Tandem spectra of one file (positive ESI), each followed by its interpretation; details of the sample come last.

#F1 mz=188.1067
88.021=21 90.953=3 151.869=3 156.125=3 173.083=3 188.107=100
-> Tentative composition C12H14NO+. This scan alone may not settle the call. Eluted at 1.8 min.

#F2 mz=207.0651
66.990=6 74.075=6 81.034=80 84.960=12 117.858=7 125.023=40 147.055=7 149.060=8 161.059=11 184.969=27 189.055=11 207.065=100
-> C11H11O4+; most likely C11H10O4 as [M+H]+. No structure assigned. (p = 0.73). Eluted at 1.7 min.
Assigned peaks: 81.034: C5H5O+ | 125.023: C6H5O3+ | 149.060: C9H9O2+ | 161.059: C10H9O2+ | 189.055: C11H9O3+ | 207.065: C11H11O4+ (precursor)

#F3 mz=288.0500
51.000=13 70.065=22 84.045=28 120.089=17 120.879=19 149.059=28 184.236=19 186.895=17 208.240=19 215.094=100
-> Fragments with one fitting formula: 84.045 C4H6NO+, 70.065 C4H8N+. Often a marker: 84.045 (glutamate or glutamine fragment), 70.065 (proline immonium); isomers are possible. Eluted at 0.7 min.

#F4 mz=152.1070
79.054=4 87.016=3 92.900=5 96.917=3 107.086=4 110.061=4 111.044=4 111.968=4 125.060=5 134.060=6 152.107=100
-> Tentative composition C9H14NO+. Eluted at 1.3 min.

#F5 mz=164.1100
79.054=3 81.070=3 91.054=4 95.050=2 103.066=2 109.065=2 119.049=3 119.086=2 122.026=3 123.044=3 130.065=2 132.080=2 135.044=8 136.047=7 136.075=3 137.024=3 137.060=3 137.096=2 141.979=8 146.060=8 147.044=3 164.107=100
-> No annotation. Eluted at 0.6 min.

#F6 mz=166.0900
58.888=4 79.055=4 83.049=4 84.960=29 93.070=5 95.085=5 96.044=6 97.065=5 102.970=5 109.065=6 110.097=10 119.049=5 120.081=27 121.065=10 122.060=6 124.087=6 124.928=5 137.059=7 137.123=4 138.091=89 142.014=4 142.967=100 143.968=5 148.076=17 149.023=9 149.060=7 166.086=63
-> Unassigned. Eluted at 1.1 min.

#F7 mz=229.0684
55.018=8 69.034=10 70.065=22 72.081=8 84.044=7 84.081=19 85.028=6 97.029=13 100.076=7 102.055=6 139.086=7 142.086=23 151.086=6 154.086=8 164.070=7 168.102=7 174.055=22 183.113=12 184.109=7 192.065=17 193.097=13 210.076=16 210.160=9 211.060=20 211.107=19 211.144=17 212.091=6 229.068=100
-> Fragments with one fitting formula: 85.028 C4H5O2+, 84.044 C4H6NO+, 70.065 C4H8N+, 69.034 C4H5O+, 55.018 C3H3O+. Often a marker: 84.044 (glutamate or glutamine fragment), 70.065 (proline immonium); isomers are possible. Eluted at 0.4 min.

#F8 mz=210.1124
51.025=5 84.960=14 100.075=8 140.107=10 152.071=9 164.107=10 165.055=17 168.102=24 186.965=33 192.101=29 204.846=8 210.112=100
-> Composition C11H16NO3+; not identified further. (p = 0.97). Eluted at 2.2 min.
Assigned peaks: 100.075: C5H10NO+ | 140.107: C8H14NO+ | 152.071: C8H10NO2+ | 164.107: C10H14NO+ | 165.055: C9H9O3+ | 168.102: C9H14NO2+ | 192.101: C11H14NO2+ | 210.112: C11H16NO3+ (precursor)

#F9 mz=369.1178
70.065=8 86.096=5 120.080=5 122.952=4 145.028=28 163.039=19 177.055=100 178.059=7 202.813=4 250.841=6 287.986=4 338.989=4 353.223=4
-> Fragments with one fitting formula: 86.096 C5H12N+, 70.065 C4H8N+. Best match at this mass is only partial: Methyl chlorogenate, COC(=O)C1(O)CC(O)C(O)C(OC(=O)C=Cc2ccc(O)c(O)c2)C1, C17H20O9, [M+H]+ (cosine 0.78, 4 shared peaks). Eluted at 2.6 min.

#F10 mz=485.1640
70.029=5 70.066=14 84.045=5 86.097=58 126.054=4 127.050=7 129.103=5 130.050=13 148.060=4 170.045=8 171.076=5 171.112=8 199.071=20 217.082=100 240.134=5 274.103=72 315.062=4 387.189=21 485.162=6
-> Losses from the precursor: H3PO4 to 387.189. Fragments with one fitting formula: 171.076 C7H11N2O3+, 170.045 C7H8NO4+, 130.050 C5H8NO3+, 127.050 C5H7N2O2+, 86.097 C5H12N+, 70.066 C4H8N+. Often a marker: 86.097 (leucine or isoleucine immonium); isomers are possible. Eluted at 0.5 min.

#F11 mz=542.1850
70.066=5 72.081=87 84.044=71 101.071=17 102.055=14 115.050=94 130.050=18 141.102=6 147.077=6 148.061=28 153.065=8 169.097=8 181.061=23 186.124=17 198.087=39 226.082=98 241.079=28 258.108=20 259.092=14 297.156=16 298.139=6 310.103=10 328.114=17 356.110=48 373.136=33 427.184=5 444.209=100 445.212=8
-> Losses from the precursor: H3PO4 to 444.209. Fragments with one fitting formula: 169.097 C8H13N2O2+, 148.061 C5H10NO4+, 147.077 C5H11N2O3+, 130.050 C5H8NO3+, 115.050 C4H7N2O2+, 102.055 C4H8NO2+, 101.071 C4H9N2O+, 84.044 C4H6NO+, 72.081 C4H10N+, 70.066 C4H8N+. Often a marker: 84.044 (glutamate or glutamine fragment); isomers are possible. Eluted at 0.4 min.

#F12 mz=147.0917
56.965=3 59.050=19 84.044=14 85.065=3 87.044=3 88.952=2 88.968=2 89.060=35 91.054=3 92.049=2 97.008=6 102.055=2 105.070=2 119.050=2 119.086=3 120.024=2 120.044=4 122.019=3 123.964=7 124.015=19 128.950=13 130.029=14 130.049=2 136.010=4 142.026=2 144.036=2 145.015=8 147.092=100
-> Tentative composition C9H11N2+. Possibly formed in the source. Some main peaks are unassigned, so the spectrum may be mixed. Eluted at 2.0 min.

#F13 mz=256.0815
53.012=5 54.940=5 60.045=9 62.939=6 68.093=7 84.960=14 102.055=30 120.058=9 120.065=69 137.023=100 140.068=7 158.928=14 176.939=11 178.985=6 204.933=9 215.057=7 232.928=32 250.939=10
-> Fragments with one fitting formula: 120.065 C4H10NO3+, 102.055 C4H8NO2+. Eluted at 2.2 min.

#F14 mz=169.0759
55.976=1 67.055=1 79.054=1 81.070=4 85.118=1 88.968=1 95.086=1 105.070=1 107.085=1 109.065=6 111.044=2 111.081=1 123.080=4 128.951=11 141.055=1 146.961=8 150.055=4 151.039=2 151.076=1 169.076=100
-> Fragments with one fitting formula: 67.055 C5H7+. Eluted at 2.4 min.

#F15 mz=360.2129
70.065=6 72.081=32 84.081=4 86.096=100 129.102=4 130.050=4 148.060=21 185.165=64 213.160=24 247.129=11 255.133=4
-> Tentatively Ile-Val-Glu, CCC(C)C(N)C(=O)NC(C(=O)NC(CCC(=O)O)C(=O)O)C(C)C or a related isomer (C16H29N3O6, [M+H]+). (p = 0.51). Eluted at 0.6 min.
Assigned peaks: 70.065: C4H8N+ | 72.081: C4H10N+ | 86.096: C5H12N+ | 148.060: C5H10NO4+ | 185.165: C10H21N2O+ | 213.160: C11H21N2O2+ | 247.129: C10H19N2O5+
Candidates for C16H29N3O6 [M+H]+, with the chance of each: Leu-Val-Glu, CC(C)CC(N)C(=O)NC(C(=O)NC(CCC(=O)O)C(=O)O)C(C)C (18%) | Ile-Val-Glu, CCC(C)C(N)C(=O)NC(C(=O)NC(CCC(=O)O)C(=O)O)C(C)C (9%) | Val-Leu-Glu, CC(C)CC(NC(=O)C(N)C(C)C)C(=O)NC(CCC(=O)O)C(=O)O (4%) | something else (69%)

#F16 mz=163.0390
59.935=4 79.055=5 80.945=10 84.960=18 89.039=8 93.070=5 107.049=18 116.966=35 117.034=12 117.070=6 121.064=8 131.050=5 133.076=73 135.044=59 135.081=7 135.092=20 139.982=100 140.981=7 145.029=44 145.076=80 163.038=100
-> Composition C9H7O3+; not identified further. Eluted at 1.1 min.

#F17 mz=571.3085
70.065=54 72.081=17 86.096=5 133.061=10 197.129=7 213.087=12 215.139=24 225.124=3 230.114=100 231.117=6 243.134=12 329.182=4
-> Tentative composition C25H43N6O9+. This ion alone may not settle the call. (p = 0.71). Eluted at 2.2 min.
Assigned peaks: 70.065: C4H8N+ | 72.081: C4H10N+ | 86.096: C5H12N+ | 133.061: C4H9N2O3+ | 197.129: C10H17N2O2+ | 213.087: C9H13N2O4+ | 215.139: C10H19N2O3+ | 230.114: C9H16N3O4+ | 243.134: C11H19N2O4+

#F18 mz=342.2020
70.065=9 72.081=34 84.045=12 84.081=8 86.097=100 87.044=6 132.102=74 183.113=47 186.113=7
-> C16H28N3O5+; most likely C16H27N3O5 as [M+H]+. No structure assigned. Likely class: Carboxylic acids and derivatives. (p = 0.82). Eluted at 2.1 min.
Assigned peaks: 70.065: C4H8N+ | 72.081: C4H10N+ | 84.045: C4H6NO+ | 84.081: C5H10N+ | 86.097: C5H12N+ | 87.044: C4H7O2+ | 132.102: C6H14NO2+ | 183.113: C9H15N2O2+ | 186.113: C9H16NO3+
Candidates for C16H27N3O5 [M+H]+, with the chance of each: CC(C)CC(NC(=O)C(NC(=O)C1CCC(=O)N1)C(C)C)C(=O)O (in silico) (9%) | CCC(C)C(NC(=O)C(NC(=O)C1CCC(=O)N1)C(C)C)C(=O)O (in silico) (4%) | something else (87%)

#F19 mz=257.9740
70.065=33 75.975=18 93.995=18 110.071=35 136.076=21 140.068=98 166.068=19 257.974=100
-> No annotation. Eluted at 0.7 min.

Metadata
Source: Homo sapiens
MS platform: Q Exactive
Sample: material: saliva; time: 10:00 h; extract: 80% methanol
Data set: SEED - Saliva Dataset
